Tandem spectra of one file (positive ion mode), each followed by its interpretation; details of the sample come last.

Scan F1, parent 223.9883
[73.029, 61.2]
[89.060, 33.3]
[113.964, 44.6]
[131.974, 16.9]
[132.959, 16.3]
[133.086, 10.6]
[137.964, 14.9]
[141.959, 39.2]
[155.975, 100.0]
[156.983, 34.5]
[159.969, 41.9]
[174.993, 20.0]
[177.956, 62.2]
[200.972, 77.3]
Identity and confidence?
Likely inorganic or metal-containing ion. RT 297 s.

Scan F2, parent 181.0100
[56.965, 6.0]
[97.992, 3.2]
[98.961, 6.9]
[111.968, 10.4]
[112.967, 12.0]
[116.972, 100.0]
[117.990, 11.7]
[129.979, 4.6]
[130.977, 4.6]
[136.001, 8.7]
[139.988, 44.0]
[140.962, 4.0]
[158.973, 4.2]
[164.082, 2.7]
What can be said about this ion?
Likely inorganic or metal-containing ion. RT 297 s.

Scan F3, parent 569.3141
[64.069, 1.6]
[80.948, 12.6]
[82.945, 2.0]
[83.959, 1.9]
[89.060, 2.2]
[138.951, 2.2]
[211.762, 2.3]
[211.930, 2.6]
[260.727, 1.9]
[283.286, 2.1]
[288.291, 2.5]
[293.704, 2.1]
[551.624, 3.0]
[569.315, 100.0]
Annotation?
Tentative composition C24H50NaO13+. A better scan would help confirm this. RT 296 s.

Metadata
Source given for the study: environmental samples
Acquired on: Q Exactive
Preparation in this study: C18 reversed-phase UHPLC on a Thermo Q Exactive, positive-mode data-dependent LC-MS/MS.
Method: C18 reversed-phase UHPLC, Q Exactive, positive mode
Data set: EMP 500 Metabolomics
Keywords: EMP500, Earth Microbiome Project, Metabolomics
